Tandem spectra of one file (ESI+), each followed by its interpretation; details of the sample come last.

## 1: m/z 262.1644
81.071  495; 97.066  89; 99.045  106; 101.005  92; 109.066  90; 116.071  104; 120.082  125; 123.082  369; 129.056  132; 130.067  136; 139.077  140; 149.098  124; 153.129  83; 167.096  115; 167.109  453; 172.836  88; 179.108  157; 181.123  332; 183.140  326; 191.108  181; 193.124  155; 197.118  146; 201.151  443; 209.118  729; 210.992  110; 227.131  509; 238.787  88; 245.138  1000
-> Peaks explained: 245.138 C12H21O5+, 209.118 C12H17O3+, 181.123 C11H17O2+. Ion C12H24NO5+, likely [M+NH4]+ of C12H20O5; structure open. RT 2.0 min.

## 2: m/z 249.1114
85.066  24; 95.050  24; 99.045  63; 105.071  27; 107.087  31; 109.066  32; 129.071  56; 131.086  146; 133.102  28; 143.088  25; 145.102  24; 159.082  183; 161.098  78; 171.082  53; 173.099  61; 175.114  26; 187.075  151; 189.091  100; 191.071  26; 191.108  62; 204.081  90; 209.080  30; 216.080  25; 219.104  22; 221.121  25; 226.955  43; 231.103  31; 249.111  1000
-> Composition C14H17O4+; not identified further. A better scan would help confirm this. RT 2.1 min.

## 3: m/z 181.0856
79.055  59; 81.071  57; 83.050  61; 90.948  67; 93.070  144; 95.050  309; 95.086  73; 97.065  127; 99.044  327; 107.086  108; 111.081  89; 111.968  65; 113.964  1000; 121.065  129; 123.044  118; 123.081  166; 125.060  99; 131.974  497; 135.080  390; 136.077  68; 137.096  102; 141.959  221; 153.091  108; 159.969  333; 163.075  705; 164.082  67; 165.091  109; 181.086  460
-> Fragment formulas: 163.075 C10H11O2+, 135.080 C9H11O+, 99.044 C5H7O2+, 95.050 C6H7O+. Composition C10H13O3+; not identified further. RT 1.9 min.

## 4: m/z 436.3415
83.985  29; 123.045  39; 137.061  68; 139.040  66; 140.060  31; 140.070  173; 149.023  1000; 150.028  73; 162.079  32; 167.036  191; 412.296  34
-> Assigned ions: 149.023 C8H5O3+, 140.070 C7H10NO2+, 139.040 C7H7O3+, 137.061 C8H9O2+. Best ion formula, uncertain: C26H46NO4+. Likely class: Benzene and substituted derivatives. RT 2.0 min.

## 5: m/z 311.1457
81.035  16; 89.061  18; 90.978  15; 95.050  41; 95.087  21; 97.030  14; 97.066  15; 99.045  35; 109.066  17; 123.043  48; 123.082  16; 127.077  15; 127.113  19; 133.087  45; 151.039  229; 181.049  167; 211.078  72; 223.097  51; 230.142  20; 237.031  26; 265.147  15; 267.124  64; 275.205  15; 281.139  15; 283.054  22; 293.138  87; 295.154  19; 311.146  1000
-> Best ion formula, uncertain: C14H24NaO6+. Another ion of the same compound would help confirm this. RT 2.1 min.

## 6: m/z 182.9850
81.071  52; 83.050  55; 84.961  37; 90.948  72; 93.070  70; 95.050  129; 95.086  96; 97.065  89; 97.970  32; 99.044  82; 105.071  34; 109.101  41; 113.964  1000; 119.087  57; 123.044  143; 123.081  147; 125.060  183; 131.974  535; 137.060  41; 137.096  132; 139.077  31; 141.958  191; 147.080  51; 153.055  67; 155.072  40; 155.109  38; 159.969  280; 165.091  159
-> Reads as iron adduct ion (FeC5H7N2O2+). A better scan would help confirm this. RT 2.1 min.

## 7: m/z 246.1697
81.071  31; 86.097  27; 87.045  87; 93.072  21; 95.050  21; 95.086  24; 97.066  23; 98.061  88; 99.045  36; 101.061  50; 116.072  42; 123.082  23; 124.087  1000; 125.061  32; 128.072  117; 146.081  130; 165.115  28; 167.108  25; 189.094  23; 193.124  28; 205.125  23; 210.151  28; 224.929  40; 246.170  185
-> Fragments: 146.081 C6H12NO3+, 101.061 C5H9O2+. Best ion formula, uncertain: C12H24NO4+. RT 2.0 min.

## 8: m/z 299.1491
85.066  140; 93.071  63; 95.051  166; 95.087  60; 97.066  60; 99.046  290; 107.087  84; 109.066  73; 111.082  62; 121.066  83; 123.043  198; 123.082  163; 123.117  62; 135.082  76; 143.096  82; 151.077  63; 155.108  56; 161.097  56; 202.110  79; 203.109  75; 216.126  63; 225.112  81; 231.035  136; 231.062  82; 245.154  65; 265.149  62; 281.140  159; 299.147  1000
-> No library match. Formula: undetermined. Precursor loses H2O to 281.140, C6H8O6 to 123.117. Fragments with one fitting formula: 123.117 C9H15+. RT 2.1 min.

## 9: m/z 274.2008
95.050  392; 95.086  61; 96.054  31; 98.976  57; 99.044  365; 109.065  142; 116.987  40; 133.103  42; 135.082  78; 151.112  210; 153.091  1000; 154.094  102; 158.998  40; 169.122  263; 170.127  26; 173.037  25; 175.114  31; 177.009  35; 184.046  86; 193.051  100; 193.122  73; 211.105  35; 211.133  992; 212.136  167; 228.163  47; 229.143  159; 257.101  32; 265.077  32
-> Assigned ions: 211.133 C12H19O3+, 95.050 C6H7O+. Ion C14H28NO4+, likely [M+NH4]+ of C14H24O4; structure open. RT 2.0 min.

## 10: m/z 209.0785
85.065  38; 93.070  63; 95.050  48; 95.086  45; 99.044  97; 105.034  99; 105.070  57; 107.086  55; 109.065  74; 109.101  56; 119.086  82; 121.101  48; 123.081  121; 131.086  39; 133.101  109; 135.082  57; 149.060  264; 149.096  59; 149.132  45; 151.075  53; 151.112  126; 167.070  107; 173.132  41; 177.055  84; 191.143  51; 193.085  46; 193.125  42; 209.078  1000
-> Ion C9H14NaO4+, likely [M+Na]+ of C9H14O4; structure open. Another ion of the same compound would help confirm this. RT 2.1 min.

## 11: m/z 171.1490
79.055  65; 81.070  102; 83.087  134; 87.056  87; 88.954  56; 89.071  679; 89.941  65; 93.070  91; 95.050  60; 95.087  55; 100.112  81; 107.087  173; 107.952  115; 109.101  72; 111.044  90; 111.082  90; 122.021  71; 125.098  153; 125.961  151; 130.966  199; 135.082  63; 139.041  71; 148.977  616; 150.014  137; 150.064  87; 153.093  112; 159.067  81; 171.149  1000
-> Main product ions: 93.070 C7H9+, 89.071 C3H9N2O+, 81.070 C6H9+. Ion C9H19N2O+, likely [M+H]+ of C9H18N2O; structure open. RT 2.1 min.

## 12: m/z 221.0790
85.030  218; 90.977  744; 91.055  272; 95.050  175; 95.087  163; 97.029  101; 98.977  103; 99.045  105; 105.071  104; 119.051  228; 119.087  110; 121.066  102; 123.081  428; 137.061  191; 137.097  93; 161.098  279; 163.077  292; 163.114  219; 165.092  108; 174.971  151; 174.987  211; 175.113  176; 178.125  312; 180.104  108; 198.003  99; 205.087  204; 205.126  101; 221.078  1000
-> Best ion formula, uncertain: C10H14NaO4+. A better scan would help confirm this. RT 2.0 min.

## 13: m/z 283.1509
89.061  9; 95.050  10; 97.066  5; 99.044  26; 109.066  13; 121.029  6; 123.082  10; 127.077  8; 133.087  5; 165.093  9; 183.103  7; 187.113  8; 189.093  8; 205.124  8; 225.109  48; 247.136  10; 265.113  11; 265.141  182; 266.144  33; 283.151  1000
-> Best ion formula, uncertain: C13H24NaO5+. A better scan would help confirm this. RT 2.0 min.

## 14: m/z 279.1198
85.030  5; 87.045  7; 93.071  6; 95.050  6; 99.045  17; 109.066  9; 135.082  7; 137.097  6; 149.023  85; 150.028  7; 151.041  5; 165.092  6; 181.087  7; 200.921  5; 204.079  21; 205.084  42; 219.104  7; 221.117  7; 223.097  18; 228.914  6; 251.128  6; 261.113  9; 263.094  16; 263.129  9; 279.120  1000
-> Peaks explained: 223.097 C12H15O4+, 221.117 C13H17O3+, 205.084 C10H14NaO3+, 181.087 C10H13O3+, 149.023 C8H5O3+, 93.071 C7H9+. Best ion formula, uncertain: C13H20NaO5+. RT 2.0 min.

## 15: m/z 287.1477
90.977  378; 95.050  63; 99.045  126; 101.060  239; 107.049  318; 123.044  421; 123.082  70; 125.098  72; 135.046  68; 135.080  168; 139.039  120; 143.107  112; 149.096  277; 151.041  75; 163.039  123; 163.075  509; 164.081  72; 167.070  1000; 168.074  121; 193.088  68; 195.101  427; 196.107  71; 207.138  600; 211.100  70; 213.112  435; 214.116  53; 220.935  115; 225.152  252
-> Peaks explained: 213.112 C11H17O4+, 207.138 C13H19O2+, 167.070 C9H11O3+. Ion C14H23O6+, likely [M+H]+ of C14H22O6; structure open. RT 2.1 min.
Candidates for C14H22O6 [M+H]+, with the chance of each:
- COc1cc(CCCO)cc(OC)c1OC(CO)CO: 14%
- not listed: 86%

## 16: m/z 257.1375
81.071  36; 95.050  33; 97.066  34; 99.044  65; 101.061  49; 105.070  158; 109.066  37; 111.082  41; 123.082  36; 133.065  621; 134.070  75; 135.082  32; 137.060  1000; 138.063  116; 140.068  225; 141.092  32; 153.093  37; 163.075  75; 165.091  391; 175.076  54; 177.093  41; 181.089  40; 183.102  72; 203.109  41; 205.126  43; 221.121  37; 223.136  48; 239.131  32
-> Fragments: 165.091 C10H13O2+, 137.060 C8H9O2+, 133.065 C9H9O+, 105.070 C8H9+. Best ion formula, uncertain: C13H21O5+. RT 2.1 min.
Candidates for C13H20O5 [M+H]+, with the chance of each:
- 2-[4-(3-Hydroxypropyl)-2-methoxyphenoxy]-1,3-propanediol, COc1cc(CCCO)ccc1OC(CO)CO: 42%
- not listed: 58%

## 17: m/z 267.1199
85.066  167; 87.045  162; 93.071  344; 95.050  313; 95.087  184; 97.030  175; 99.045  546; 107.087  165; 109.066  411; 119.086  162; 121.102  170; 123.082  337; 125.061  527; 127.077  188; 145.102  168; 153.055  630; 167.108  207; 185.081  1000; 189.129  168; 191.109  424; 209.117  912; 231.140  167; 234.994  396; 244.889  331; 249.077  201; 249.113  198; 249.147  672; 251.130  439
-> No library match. Formula: undetermined. RT 1.9 min.

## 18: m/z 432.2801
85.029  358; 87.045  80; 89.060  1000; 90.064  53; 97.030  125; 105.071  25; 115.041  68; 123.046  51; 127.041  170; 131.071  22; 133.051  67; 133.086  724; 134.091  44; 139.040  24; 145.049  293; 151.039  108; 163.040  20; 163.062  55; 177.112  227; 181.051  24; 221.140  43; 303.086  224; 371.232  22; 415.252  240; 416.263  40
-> Assigned ions: 145.049 C6H9O4+, 133.086 C6H13O3+, 89.060 C4H9O2+, 85.029 C4H5O2+. Tentatively Nonaethylene glycol, OCCOCCOCCOCCOCCOCCOCCOCCOCCO (C18H38O10, [M+NH4]+). RT 2.2 min.
Candidates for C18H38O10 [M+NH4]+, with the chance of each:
- Nonaethylene glycol, OCCOCCOCCOCCOCCOCCOCCOCCOCCO: 69%
- not listed: 31%

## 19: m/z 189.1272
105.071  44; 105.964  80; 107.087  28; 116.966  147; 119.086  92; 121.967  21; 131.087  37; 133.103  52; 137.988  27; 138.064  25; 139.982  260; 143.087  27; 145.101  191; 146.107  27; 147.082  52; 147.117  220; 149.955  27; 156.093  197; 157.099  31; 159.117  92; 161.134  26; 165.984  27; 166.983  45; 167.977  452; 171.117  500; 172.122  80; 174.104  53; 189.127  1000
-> Composition C13H17O+; not identified further. A better scan would help confirm this. RT 1.9 min.

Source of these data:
Source given for the study: drinking fountain
MS platform: Q Exactive
Preparation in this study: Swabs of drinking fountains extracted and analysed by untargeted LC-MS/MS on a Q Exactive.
Material: drinking fountain swab
Setting: public drinking fountain
Study: Wide MS Course Human Habitat Group 5
Tags: Metabolomics, Meta-metabolimcs
